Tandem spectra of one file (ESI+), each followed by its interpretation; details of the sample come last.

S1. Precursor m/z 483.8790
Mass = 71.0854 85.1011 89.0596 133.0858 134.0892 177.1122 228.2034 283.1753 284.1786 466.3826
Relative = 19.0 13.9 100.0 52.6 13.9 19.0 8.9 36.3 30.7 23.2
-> Fragments with one fitting formula: 89.0596 C4H9O2+, 85.1011 C6H13+, 71.0854 C5H11+. Possible markers: 89.0596 (polyethylene glycol unit). The spectrum may be mixed. Elutes at 867 s. CE 35.

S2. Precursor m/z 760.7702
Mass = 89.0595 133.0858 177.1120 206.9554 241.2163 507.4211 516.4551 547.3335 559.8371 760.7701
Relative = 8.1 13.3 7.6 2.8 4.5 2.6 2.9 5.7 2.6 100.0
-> Fragments with one fitting formula: 89.0595 C4H9O2+. Possible markers: 89.0595 (polyethylene glycol unit). The spectrum may be mixed. Elutes at 872 s. CE 35.

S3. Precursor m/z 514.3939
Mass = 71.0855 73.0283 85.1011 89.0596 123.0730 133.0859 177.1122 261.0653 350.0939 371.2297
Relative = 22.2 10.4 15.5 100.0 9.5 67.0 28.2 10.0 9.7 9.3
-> Tentatively CCCCCCCCCOCCOCCOCCOCCOCCOCCOCCOCCO or a related isomer (C25H52O9, [M+NH4]+). This scan alone may not settle the call. The spectrum may be mixed. Elutes at 871 s. CE 35.
Possible structures for C25H52O9 [M+NH4]+ (probability): 0.33 CCCCCCCCCOCCOCCOCCOCCOCCOCCOCCOCCO | 0.67 other

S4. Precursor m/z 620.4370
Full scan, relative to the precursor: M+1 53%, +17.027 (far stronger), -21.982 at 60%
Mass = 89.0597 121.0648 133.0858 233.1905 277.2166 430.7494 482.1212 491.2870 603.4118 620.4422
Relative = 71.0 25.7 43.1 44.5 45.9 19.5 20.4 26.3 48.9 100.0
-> Fragments with one fitting formula: 121.0648 C8H9O+, 89.0597 C4H9O2+. Possible markers: 89.0597 (polyethylene glycol unit). Elutes at 869 s. CE 35.

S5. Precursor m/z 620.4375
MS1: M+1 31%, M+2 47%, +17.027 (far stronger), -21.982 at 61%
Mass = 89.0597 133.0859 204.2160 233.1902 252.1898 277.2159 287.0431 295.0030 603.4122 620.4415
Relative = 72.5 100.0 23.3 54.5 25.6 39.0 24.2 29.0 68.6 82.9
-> Fragments with one fitting formula: 89.0597 C4H9O2+. Possible markers: 89.0597 (polyethylene glycol unit). Elutes at 878 s. CE 35.

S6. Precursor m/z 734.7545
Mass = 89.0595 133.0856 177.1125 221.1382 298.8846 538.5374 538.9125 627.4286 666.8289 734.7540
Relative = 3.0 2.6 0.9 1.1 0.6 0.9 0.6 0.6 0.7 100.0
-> Fragments with one fitting formula: 89.0595 C4H9O2+. Possible markers: 89.0595 (polyethylene glycol unit). The spectrum may be mixed. Elutes at 875 s. CE 35.

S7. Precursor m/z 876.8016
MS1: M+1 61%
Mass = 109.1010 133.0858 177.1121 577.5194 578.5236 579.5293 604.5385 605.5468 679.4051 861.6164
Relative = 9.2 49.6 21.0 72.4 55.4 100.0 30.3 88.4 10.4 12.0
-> Ion formula C55H106NO6+; adduct and structure open. This scan alone may not settle the call. Elutes at 879 s. CE 35.

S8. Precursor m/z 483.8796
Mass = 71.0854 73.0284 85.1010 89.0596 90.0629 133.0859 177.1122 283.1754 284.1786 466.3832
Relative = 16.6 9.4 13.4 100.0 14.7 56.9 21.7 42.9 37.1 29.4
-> Fragments with one fitting formula: 89.0596 C4H9O2+, 85.1010 C6H13+, 71.0854 C5H11+. Possible markers: 89.0596 (polyethylene glycol unit). The spectrum may be mixed. Elutes at 873 s. CE 35.

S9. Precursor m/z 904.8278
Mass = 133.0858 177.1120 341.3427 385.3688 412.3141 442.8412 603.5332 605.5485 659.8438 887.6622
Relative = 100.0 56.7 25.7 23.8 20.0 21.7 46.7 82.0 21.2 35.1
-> Best ion formula, uncertain: C57H108NO6+. The spectrum may be mixed. Elutes at 868 s. CE 35.

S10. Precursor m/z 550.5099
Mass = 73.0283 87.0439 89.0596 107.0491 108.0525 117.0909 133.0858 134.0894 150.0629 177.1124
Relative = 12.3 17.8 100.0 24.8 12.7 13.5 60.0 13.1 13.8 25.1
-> Fragments with one fitting formula: 107.0491 C7H7O+, 89.0596 C4H9O2+, 87.0439 C4H7O2+. Possible markers: 89.0596 (polyethylene glycol unit). The spectrum may be mixed. Elutes at 869 s. CE 35.

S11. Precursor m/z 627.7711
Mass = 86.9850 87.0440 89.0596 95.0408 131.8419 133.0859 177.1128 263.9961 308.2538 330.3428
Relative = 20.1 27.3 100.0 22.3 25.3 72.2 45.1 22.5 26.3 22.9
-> Fragments with one fitting formula: 89.0596 C4H9O2+, 87.0440 C4H7O2+. Possible markers: 89.0596 (polyethylene glycol unit). Elutes at 872 s. CE 35.

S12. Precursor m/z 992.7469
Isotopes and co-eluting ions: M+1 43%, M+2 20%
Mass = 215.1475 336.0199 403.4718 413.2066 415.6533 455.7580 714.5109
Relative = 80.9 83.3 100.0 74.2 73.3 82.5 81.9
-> Ion formula C50H106NO17+; adduct and structure open. This scan alone may not settle the call. Some main peaks are unassigned, so the spectrum may be mixed. Elutes at 876 s. CE 35.

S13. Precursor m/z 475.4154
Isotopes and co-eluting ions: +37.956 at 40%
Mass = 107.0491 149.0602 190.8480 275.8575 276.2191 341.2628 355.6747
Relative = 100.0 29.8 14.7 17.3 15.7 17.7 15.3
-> Tentatively octadecyl 3-(3-tert-butyl-4-hydroxyphenyl)propanoate, CCCCCCCCCCCCCCCCCCOC(=O)CCc1ccc(O)c(C(C)(C)C)c1 or a related isomer (C31H54O3, [M+H]+). Likely class: Fatty Acyls. This scan alone may not settle the call. Elutes at 867 s. CE 35.
Possible structures for C31H54O3 [M+H]+ (probability): 0.66 octadecyl 3-(3-tert-butyl-4-hydroxyphenyl)propanoate, CCCCCCCCCCCCCCCCCCOC(=O)CCc1ccc(O)c(C(C)(C)C)c1 | 0.04 tetradecyl 3-(3,5-ditert-butyl-4-hydroxyphenyl)propanoate, CCCCCCCCCCCCCCOC(=O)CCc1cc(C(C)(C)C)c(O)c(C(C)(C)C)c1 | 0.30 other

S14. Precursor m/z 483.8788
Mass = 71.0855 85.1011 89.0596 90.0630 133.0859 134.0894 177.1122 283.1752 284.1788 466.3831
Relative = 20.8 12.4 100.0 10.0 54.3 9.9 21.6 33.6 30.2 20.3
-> Fragments with one fitting formula: 89.0596 C4H9O2+, 85.1011 C6H13+, 71.0855 C5H11+. Possible markers: 89.0596 (polyethylene glycol unit). The spectrum may be mixed. Elutes at 877 s. CE 35.

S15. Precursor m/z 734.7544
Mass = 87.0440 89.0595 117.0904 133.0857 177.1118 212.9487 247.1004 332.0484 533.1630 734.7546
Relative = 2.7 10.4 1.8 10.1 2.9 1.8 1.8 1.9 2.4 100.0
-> Fragments with one fitting formula: 89.0595 C4H9O2+, 87.0440 C4H7O2+. Possible markers: 89.0595 (polyethylene glycol unit). Elutes at 879 s. CE 35.

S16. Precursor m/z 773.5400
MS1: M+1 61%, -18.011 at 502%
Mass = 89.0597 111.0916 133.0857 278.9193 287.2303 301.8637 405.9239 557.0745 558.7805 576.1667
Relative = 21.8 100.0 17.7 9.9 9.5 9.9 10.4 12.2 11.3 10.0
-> Fragments with one fitting formula: 111.0916 C6H11N2+, 89.0597 C4H9O2+. Possible markers: 89.0597 (polyethylene glycol unit). Elutes at 880 s. CE 35.

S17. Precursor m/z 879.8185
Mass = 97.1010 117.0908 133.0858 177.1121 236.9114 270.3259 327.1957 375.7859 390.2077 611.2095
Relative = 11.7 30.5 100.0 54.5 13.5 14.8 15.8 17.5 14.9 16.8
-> Best ion formula, uncertain: C55H108NO6+. The spectrum may be mixed. Elutes at 880 s. CE 35.

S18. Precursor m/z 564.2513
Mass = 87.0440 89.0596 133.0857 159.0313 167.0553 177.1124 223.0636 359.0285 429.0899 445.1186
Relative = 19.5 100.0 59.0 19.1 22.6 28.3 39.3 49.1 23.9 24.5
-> Fragments with one fitting formula: 89.0596 C4H9O2+, 87.0440 C4H7O2+. Possible markers: 89.0596 (polyethylene glycol unit). The spectrum may be mixed. Elutes at 869 s. CE 35.

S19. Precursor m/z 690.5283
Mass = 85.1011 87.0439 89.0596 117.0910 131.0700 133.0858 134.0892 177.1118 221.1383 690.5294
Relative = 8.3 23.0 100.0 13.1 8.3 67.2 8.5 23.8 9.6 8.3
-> Fragments with one fitting formula: 117.0910 C6H13O2+, 89.0596 C4H9O2+, 87.0439 C4H7O2+. Possible markers: 89.0596 (polyethylene glycol unit). The spectrum may be mixed. Elutes at 868 s. CE 35.

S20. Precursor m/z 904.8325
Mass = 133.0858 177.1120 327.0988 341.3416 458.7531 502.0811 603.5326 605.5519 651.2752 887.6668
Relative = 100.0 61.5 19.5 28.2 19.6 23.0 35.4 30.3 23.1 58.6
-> Fragment formulas: 605.5519 C39H73O4+, 603.5326 C39H71O4+. Likely formula C57H106O6 ([M+NH4]+, ion C57H110NO6+). The spectrum may be mixed. Elutes at 878 s. CE 35.

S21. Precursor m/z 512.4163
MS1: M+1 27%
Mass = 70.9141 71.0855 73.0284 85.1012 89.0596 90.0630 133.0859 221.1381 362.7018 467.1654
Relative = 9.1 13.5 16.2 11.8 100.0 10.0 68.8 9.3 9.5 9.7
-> Fragment formulas: 89.0596 C4H9O2+, 73.0284 C3H5O2+, 71.0855 C5H11+. Tentatively Dodecylheptaglycol, CCCCCCCCCCCCOCCOCCOCCOCCOCCOCCOCCO or a related isomer (C26H54O8, [M+NH4]+). Elutes at 875 s. CE 35.
Possible structures for C26H54O8 [M+NH4]+ (probability): 0.37 Dodecylheptaglycol, CCCCCCCCCCCCOCCOCCOCCOCCOCCOCCOCCO | 0.63 other

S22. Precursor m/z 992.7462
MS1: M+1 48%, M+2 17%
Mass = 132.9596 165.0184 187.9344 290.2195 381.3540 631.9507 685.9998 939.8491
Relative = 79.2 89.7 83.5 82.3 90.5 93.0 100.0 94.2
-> Ion formula C50H106NO17+; adduct and structure open. This scan alone may not settle the call. Some main peaks are unassigned, so the spectrum may be mixed. Elutes at 870 s. CE 35.

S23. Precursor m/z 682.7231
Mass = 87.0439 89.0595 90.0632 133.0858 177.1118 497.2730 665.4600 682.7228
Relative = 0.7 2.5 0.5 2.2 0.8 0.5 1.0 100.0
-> Fragments with one fitting formula: 89.0595 C4H9O2+, 87.0439 C4H7O2+. Possible markers: 89.0595 (polyethylene glycol unit). The spectrum may be mixed. Elutes at 874 s. CE 35.

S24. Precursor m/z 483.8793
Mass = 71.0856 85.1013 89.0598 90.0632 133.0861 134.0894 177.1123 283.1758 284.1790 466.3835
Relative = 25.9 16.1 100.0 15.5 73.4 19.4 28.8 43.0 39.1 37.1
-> Fragments with one fitting formula: 89.0598 C4H9O2+, 85.1013 C6H13+, 71.0856 C5H11+. Possible markers: 89.0598 (polyethylene glycol unit). The spectrum may be mixed. Elutes at 880 s. CE 35.

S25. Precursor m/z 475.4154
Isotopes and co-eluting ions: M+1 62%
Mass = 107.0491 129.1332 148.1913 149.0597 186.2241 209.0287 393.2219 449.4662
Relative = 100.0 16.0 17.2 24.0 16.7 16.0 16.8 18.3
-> Tentatively octadecyl 3-(3-tert-butyl-4-hydroxyphenyl)propanoate, CCCCCCCCCCCCCCCCCCOC(=O)CCc1ccc(O)c(C(C)(C)C)c1 or a related isomer (C31H54O3, [M+H]+). This scan alone may not settle the call. Elutes at 872 s. CE 35.
Possible structures for C31H54O3 [M+H]+ (probability): 0.66 octadecyl 3-(3-tert-butyl-4-hydroxyphenyl)propanoate, CCCCCCCCCCCCCCCCCCOC(=O)CCc1ccc(O)c(C(C)(C)C)c1 | 0.04 tetradecyl 3-(3,5-ditert-butyl-4-hydroxyphenyl)propanoate, CCCCCCCCCCCCCCOC(=O)CCc1cc(C(C)(C)C)c(O)c(C(C)(C)C)c1 | 0.30 other

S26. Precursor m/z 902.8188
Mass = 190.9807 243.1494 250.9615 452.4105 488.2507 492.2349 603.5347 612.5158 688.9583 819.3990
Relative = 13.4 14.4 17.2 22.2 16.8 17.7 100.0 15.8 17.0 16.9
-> Peaks explained: 603.5347 C39H71O4+, 452.4105 C28H54NO3+. Ion formula C57H108NO6+; adduct and structure open. The spectrum may be mixed. Elutes at 872 s. CE 35.

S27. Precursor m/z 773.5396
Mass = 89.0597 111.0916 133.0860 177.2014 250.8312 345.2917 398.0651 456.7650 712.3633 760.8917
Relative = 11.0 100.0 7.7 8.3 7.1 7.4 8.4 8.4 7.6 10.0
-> Fragments with one fitting formula: 111.0916 C6H11N2+, 89.0597 C4H9O2+. The spectrum may be mixed. Elutes at 867 s. CE 35.

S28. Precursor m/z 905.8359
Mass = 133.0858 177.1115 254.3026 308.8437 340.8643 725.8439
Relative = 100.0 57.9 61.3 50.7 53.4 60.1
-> Ion formula C57H110NO6+; adduct and structure open. The selected precursor is its M+1 isotope peak. The spectrum may be mixed. Elutes at 878 s. CE 35.

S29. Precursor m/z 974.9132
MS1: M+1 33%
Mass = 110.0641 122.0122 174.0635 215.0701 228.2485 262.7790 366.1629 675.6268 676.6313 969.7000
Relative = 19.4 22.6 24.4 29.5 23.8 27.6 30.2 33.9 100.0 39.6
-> Fragments: 675.6268 C44H83O4+, 215.0701 C13H11O3+. Best ion formula, uncertain: C62H120NO6+. Elutes at 870 s. CE 35.

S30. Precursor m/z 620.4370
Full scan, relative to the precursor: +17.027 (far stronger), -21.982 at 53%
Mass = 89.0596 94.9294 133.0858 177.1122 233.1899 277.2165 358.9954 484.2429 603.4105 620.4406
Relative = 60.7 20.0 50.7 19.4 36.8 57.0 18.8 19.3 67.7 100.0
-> Neutral losses: NH3 to 603.4105. Fragments with one fitting formula: 89.0596 C4H9O2+. Possible markers: 89.0596 (polyethylene glycol unit). Elutes at 875 s. CE 35.

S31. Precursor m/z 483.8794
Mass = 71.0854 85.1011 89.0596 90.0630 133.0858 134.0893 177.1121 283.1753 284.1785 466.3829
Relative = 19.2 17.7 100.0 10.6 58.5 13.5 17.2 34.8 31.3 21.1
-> Fragments with one fitting formula: 89.0596 C4H9O2+, 85.1011 C6H13+, 71.0854 C5H11+. Possible markers: 89.0596 (polyethylene glycol unit). The spectrum may be mixed. Elutes at 870 s. CE 35.

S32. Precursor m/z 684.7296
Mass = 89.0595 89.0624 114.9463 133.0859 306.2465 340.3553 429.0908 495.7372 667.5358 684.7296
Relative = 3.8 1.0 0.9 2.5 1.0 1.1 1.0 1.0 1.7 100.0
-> Fragments with one fitting formula: 89.0595 C4H9O2+. Possible markers: 89.0595 (polyethylene glycol unit). Elutes at 875 s. CE 35.

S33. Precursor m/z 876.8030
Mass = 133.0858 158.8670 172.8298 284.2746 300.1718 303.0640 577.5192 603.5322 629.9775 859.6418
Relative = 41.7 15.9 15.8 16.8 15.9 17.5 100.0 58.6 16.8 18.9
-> Best ion formula, uncertain: C55H106NO6+. The spectrum may be mixed. Elutes at 868 s. CE 35.

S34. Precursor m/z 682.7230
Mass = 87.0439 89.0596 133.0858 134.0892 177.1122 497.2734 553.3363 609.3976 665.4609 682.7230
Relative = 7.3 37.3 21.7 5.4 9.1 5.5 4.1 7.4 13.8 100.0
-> Fragments with one fitting formula: 89.0596 C4H9O2+, 87.0439 C4H7O2+. Possible markers: 89.0596 (polyethylene glycol unit). The spectrum may be mixed. Elutes at 871 s. CE 35.

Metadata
Source: Homo sapiens
Mass spectrometer: Obitrap ID-X Tribrid
Study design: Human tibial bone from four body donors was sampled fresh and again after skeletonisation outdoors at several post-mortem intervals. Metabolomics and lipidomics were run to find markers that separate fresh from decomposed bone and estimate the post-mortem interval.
Clinical group: deceased body donor
Time: 834 days post-mortem
Decomposition stage: Skeletonised
Method: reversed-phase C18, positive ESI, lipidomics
Material: tibial bone
Study: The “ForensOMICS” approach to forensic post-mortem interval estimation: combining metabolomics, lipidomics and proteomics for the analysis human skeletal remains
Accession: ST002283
